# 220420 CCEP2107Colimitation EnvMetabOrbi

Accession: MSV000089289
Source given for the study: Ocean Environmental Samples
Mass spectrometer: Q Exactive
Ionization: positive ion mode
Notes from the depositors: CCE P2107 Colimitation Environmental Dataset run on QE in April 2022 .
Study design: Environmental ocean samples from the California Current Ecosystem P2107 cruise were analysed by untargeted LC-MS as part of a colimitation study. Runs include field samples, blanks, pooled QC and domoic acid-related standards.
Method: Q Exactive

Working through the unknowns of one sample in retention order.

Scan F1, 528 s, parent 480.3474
480.3480 100 C31H46NO3+ precursor
436.3579 51 C30H46NO+ (CO2 lost)
229.1828 10 C16H23N+•
214.1592 7 C15H20N+
107.0856 2 C8H11+
445.2212 2
121.1011 2
93.0701 2
230.1910 2
95.0856 2
Annotation: Ion formula probably C31H46NO3+.
Ranked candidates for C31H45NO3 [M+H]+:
  CC1(C)CCC2(C(=O)O)CCC3(C)C(=CCC4C5(C)Cc6cnoc6C(C)(C)C5CCC43C)C2C1 0.27
  CC1CCC2(C(=O)O)CCC3(C)C(=CCC4C5(C)Cc6cnoc6C(C)(C)C5CCC43C)C2C1C 0.14
  other 0.59

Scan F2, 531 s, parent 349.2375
332.1936 100
331.1909 76
145.1013 75
107.0857 72 C8H11+
81.0701 66 C6H9+
131.0857 64 C10H11+
119.0857 62 C9H11+
133.1013 61
157.1015 61 C12H13+ (C9H20O4 lost)
93.0700 54 C7H9+
105.0700 53 C8H9+
121.1013 52 C9H13+
95.0857 52 C7H11+
159.1172 52 C12H15+ (C9H18O4 lost)
187.1122 52 C13H15O+ (C8H18O3 lost)
91.0543 50 C7H7+
109.0651 49 C7H9O+
161.0965 49 C11H13O+ (C10H20O3 lost)
117.0700 48 C9H9+
109.1014 48 C8H13+
149.0963 48 C10H13O+
135.0806 45 C9H11O+
Annotation: Likely formula C21H32O4 ([M+H]+, ion C21H33O4+).

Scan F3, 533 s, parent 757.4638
757.4649 100 C42H65N2O10+ precursor
697.4421 27 C40H61N2O8+ (C2H4O2 lost)
679.4307 13 C40H59N2O7+ (C2H6O3 lost)
739.4527 11 C42H63N2O9+ (H2O lost)
661.4255 4
81.0703 4 C6H9+
93.0704 3 C7H9+
95.0488 2 C6H7O+
149.0963 2 C10H13O+
248.2020 2 C16H26NO+
107.0856 2 C8H11+
97.0649 2 C6H9O+
112.1123 2 C7H14N+
99.0441 2 C5H7O2+
147.0811 2 C10H11O+
448.2387 2
119.0857 2 C9H11+
109.1017 2 C8H13+
353.2318 2 C20H33O5+
131.0855 2 C10H11+
258.0174 2
157.1032 1
Annotation: Likely formula C42H64N2O10 ([M+H]+, ion C42H65N2O10+).
Ranked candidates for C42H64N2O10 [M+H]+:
  CNCCNCC1(O)C2OC(=O)C=C2C2C(CC3(O)C2(C)CCC2C3(O)CC3CC(C(C)C4CCCC4)CCC4C(O)CCC2(C=O)C34OC(C)=O)C1O (in silico) 0.05
  CNCCNCC1(O)C2OC(=O)C=C2C2C(CC3(OC(C)=O)C2(C)CCC2C3(O)CC3CC(C(C)C4CCCC4)CCC4C(O)CCC2(C=O)C34O)C1O (in silico) 0.03
  CNCCNCC1(O)C2OC(=O)C=C2C2C(CC3(O)C2(C)CCC2C3(O)CC3CC(C(C)C4CCCC4)CCC4C(OC(C)=O)CCC2(C=O)C34O)C1O (in silico) 0.03
  other 0.89

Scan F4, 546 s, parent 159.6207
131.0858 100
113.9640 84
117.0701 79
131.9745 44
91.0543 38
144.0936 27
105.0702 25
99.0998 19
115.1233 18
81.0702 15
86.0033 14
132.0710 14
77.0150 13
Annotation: Unassigned.

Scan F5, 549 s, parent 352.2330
157.1224 100 C9H17O2+ (C7H17NO5 lost)
125.0962 87 C8H13O+
205.1224 65 C13H17O2+ (C3H17NO5 lost)
97.1013 48 C7H13+
145.1012 43
187.1118 39 C13H15O+ (C3H19NO6 lost)
169.1012 37 C13H13+ (C3H21NO7 lost)
119.0856 30 C9H11+
117.0547 26 C5H9O3+
91.0543 21 C7H7+
159.1169 18 C12H15+ (C4H19NO7 lost)
131.0856 18 C10H11+
143.0856 17 C11H11+
105.0699 17 C8H9+
183.1169 17 C14H15+ (C2H19NO7 lost)
117.0698 16 C9H9+
299.2005 16
185.1325 16 C14H17+ (C2H17NO7 lost)
107.0856 15 C8H11+
169.1224 14 C10H17O2+ (C6H17NO5 lost)
97.0649 14 C6H9O+
157.1030 13
Annotation: Likely formula C16H30O7 ([M+NH4]+, ion C16H34NO7+). This scan alone may not settle the call.

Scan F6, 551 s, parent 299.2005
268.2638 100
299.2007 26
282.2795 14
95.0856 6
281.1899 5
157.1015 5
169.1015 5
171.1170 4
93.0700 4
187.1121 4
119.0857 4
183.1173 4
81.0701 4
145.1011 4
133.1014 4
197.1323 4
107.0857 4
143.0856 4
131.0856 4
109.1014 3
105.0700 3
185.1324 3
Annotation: Composition C20H27O2+; not identified further. Some main peaks are unassigned, so the spectrum may be mixed.

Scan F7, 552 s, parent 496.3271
496.3291 100 C27H46NO7+ precursor
418.1771 14
93.0701 13 C7H9+
436.1876 8
107.0856 8 C8H11+
121.1015 7 C9H13+
79.0546 7 C6H7+
119.0858 6 C9H11+
95.0856 6 C7H11+
123.0805 6 C8H11O+
133.1013 6
104.1072 6 C5H14NO+
91.0543 6 C7H7+
81.0703 6 C6H9+
105.0700 6 C8H9+
109.1012 5 C8H13+
95.0492 5 C6H7O+
403.1522 5
165.0910 5 C10H13O2+
131.0857 5 C10H11+
109.0649 4 C7H9O+
135.0804 4 C9H11O+
Annotation: Composition C27H46NO7+; not identified further.

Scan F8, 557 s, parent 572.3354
184.0736 100 C5H15NO4P+
104.1071 74 C5H14NO+
86.0966 20 C5H12N+
117.0548 18 C5H9O3+
540.3085 14 C28H47NO7P+ (CH4O lost)
169.1225 12 C10H17O2+
125.0000 7 C2H6O4P+
522.2985 6 C28H45NO6P+ (CH6O2 lost)
89.0599 5
125.0962 4
93.0701 4
145.1012 3
185.1536 3
97.1011 3
Annotation: Ion formula probably C29H51NO8P+.

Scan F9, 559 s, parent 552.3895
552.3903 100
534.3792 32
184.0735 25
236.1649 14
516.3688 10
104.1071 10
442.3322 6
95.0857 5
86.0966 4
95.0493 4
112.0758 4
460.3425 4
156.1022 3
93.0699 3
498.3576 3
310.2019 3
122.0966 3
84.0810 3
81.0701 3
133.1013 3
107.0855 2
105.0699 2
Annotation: Losses from the precursor: H2O to 534.3792, 2 H2O to 516.3688. Small ions: 156.1022 C8H14NO2+, 122.0966 C8H12N+, 112.0758 C6H10NO+, 107.0855 C8H11+, 105.0699 C8H9+, 104.1071 C5H14NO+, 95.0857 C7H11+, 95.0493 C6H7O+, 93.0699 C7H9+, 86.0966 C5H12N+, 84.0810 C5H10N+, 81.0701 C6H9+. Often a marker: 104.1071 (choline); isomers are possible.

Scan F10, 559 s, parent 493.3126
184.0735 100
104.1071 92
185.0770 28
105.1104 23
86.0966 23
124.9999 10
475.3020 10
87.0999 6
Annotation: A weak lead: LPC 16:2, C24H46NO7P, [M+H]+. What was isolated is the M+1 isotope of that ion.

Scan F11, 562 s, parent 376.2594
376.2585 100 C21H34N3O3+ precursor
81.0701 26 C6H9+
359.1860 24
95.0857 24 C7H11+
119.0856 23 C9H11+
157.0862 21 C8H13O3+
341.1752 21
107.0856 20 C8H11+
91.0543 18 C7H7+
187.1330 17 C10H19O3+ (C11H15N3 lost)
123.0809 16 C8H11O+
327.1585 16
133.1011 16
155.1069 16 C9H15O2+
121.1011 15 C9H13+
93.0701 15 C7H9+
313.1797 15
302.1850 13
309.1490 13
341.2123 13
105.0699 13 C8H9+
183.1174 13 C14H15+ (C7H19N3O3 lost)
Annotation: Likely formula C21H33N3O3 ([M+H]+, ion C21H34N3O3+). Likely class: Benzene and substituted derivatives. This scan alone may not settle the call.
Ranked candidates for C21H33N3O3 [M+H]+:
  CC(C)(C)C(=O)Nc1cc(NC(=O)C(C)(C)C)cc(NC(=O)C(C)(C)C)c1 0.15
  other 0.85

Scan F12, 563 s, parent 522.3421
522.3425 100 C29H48NO7+ precursor
104.1070 20 C5H14NO+
192.1230 12 C8H18NO4+
91.0543 7 C7H7+
79.0544 5 C6H7+
105.0699 4 C8H9+
132.1019 4 C6H14NO2+
93.0699 4 C7H9+
119.0856 3 C9H11+
248.1494 3 C11H22NO5+
81.0700 3 C6H9+
95.0855 2 C7H11+
131.0855 2 C10H11+
117.0698 2 C9H9+
107.0855 2 C8H11+
103.0390 2 C4H7O3+
133.1011 1
95.0491 1 C6H7O+
155.0703 1 C8H11O3+
145.1012 1
161.1325 1 C12H17+
129.0697 1 C10H9+
Annotation: Ion formula probably C29H48NO7+.

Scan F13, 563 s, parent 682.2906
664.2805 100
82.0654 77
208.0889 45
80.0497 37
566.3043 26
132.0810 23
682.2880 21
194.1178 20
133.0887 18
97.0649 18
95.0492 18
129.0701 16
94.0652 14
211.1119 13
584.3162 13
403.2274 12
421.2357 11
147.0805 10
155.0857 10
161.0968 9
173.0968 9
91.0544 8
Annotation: Losses from the precursor: H2O to 664.2805. Small ions: 155.0857 C12H11+, 132.0810 C9H10N+, 129.0701 C10H9+, 97.0649 C6H9O+, 95.0492 C6H7O+, 94.0652 C6H8N+, 91.0544 C7H7+, 82.0654 C5H8N+, 80.0497 C5H6N+.

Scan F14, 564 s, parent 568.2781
233.1903 100 C16H25O+
215.1797 89 C16H23+
135.1169 50 C10H15+
93.0700 46 C7H9+
149.1325 44 C11H17+
107.0856 40 C8H11+
81.0701 35 C6H9+
95.0856 33 C7H11+
121.1012 32 C9H13+
131.0856 28 C10H11+
145.1013 26
159.1171 26 C12H15+
133.1012 25
173.1329 25 C13H17+
147.1168 25 C11H15+
79.0544 21 C6H7+
105.0699 21 C8H9+
119.0857 21 C9H11+
109.1012 20 C8H13+
149.0962 19 C10H13O+
95.0492 18 C6H7O+
135.0804 17 C9H11O+
Annotation: A weak lead: SQMG 16:3, C25H42O11S, [M+NH4]+.

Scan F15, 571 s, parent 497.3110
109.1013 100 C8H13+
95.0492 18 C6H7O+
107.0856 16 C8H11+
93.0700 14 C7H9+
81.0701 13 C6H9+
155.0704 12 C8H11O3+
193.1588 11 C13H21O+
109.0649 11 C7H9O+
151.1119 10 C10H15O+
123.1169 10 C9H15+
83.0493 10 C5H7O+
159.1170 9 C12H15+
121.1013 9 C9H13+
145.1012 9
135.0805 8 C9H11O+
95.0856 8 C7H11+
285.1854 7
127.0755 7 C7H11O2+
205.1226 6 C13H17O2+
229.1226 6 C15H17O2+
105.0700 6 C8H9+
119.0857 6 C9H11+
Annotation: Likely formula C27H44O8 ([M+H]+, ion C27H45O8+).

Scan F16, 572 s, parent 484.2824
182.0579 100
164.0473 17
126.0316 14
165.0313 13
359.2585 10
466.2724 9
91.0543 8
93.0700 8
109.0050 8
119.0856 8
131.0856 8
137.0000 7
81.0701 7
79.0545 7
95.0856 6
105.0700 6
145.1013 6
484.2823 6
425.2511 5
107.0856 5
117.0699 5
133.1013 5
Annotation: Ranked ion formulas (unconfirmed): C25H43NO6P+, score 0.90. The first would be C25H42NO6P as [M+H]+. Assuming C25H43NO6P+: main product ions: 466.2724 C25H41NO5P+, 359.2585 C23H35O3+, 182.0579 C5H13NO4P+, 165.0313 C5H10O4P+, 164.0473 C5H11NO3P+, 137.0000 C3H6O4P+, 131.0856 C10H11+, 126.0316 C2H9NO3P+, 119.0856 C9H11+, 117.0699 C9H9+, 109.0050 C2H6O3P+, 107.0856 C8H11+, 105.0700 C8H9+, 95.0856 C7H11+, 93.0700 C7H9+, 91.0543 C7H7+, 81.0701 C6H9+, 79.0545 C6H7+.

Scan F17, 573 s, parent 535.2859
139.0156 100
335.2585 99 C21H35O3+
81.0701 27 C6H9+
535.2814 27
95.0856 26 C7H11+
93.0700 23 C7H9+
455.2563 22
107.0856 16 C8H11+
213.0524 16 C11H10NaO3+
79.0545 16 C6H7+
121.1013 13 C9H13+
119.0857 13 C9H11+
109.1013 12 C8H13+
133.1013 12
105.0700 12 C8H9+
91.0544 11 C7H7+
135.1169 9 C10H15+
177.0312 8
201.0348 7
131.0857 7 C10H11+
147.1169 7 C11H15+
98.9843 7
Annotation: Ion formula probably C27H44NaO9+. Another ion of the same compound would help confirm this.

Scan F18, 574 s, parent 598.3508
184.0736 100 C5H15NO4P+
104.1071 69 C5H14NO+
86.0966 20 C5H12N+
566.3244 13 C30H49NO7P+ (CH4O lost)
125.0000 9 C2H6O4P+
548.3137 5 C30H47NO6P+ (CH6O2 lost)
Annotation: Ion formula probably C31H53NO8P+.

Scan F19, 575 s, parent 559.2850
139.0156 100 C3H8O4P+
359.2585 27 C23H35O3+
91.0543 21 C7H7+
93.0700 19 C7H9+
79.0545 18 C6H7+
131.0856 16 C10H11+
195.0419 15 C6H12O5P+
119.0856 14 C9H11+
95.0856 14 C7H11+
105.0700 14 C8H9+
81.0701 14 C6H9+
213.0524 13 C6H14O6P+
117.0700 12 C9H9+
107.0856 11 C8H11+
145.1013 10
133.1013 9
98.9843 7 H4O4P+
129.0549 7 C6H9O3+
121.1013 7 C9H13+
159.1171 7 C12H15+
129.0698 6 C10H9+
121.0684 6 C5H13OS+
Annotation: Ion formula probably C28H48O7PS+.

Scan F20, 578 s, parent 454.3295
104.1071 100 C5H14NO+
454.3297 17 C22H49NO6P+ precursor
184.0735 12 C5H15NO4P+
86.0966 9 C5H12N+
125.0000 5 C2H6O4P+
Annotation: A weak lead: LPC O-14:0, C22H48NO6P, [M+H]+.

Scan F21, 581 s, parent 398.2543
85.0286 100 C4H5O2+
91.0543 17 C7H7+
131.0855 15 C10H11+
93.0700 14 C7H9+
117.0699 14 C9H9+
119.0856 13 C9H11+
111.0441 13 C6H7O2+
129.0546 13 C6H9O3+
79.0545 12 C6H7+
81.0701 12 C6H9+
189.1275 12 C13H17O+
99.0441 11 C5H7O2+
105.0700 11 C8H9+
201.1274 11 C14H17O+ (C7H19NO5 lost)
159.1169 11 C12H15+
183.1169 11 C14H15+
157.1013 10 C12H13+
129.0699 10 C10H9+
145.1012 10
143.0856 9 C11H11+
135.1169 9 C10H15+
107.0856 9 C8H11+
Annotation: Likely formula C21H32O6 ([M+NH4]+, ion C21H36NO6+).

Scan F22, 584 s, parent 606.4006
606.4012 100 C34H56NO8+ precursor
400.2335 15 C20H34NO7+
402.2127 14 C19H32NO8+
144.0658 8 C6H10NO3+
91.0544 6 C7H7+
93.0700 5 C7H9+
190.1074 4 C8H16NO4+
79.0545 4 C6H7+
135.0805 4 C9H11O+
107.0857 3 C8H11+
105.0702 3 C8H9+
204.0869 3 C8H14NO5+
264.1442 3 C11H22NO6+
131.0857 2 C10H11+
132.1020 2 C6H14NO2+
81.0701 2 C6H9+
104.1072 2 C5H14NO+
119.0859 2 C9H11+
117.0700 2 C9H9+
145.1017 2
109.0649 2 C7H9O+
320.1716 2 C14H26NO7+
Annotation: Ion formula probably C34H56NO8+.
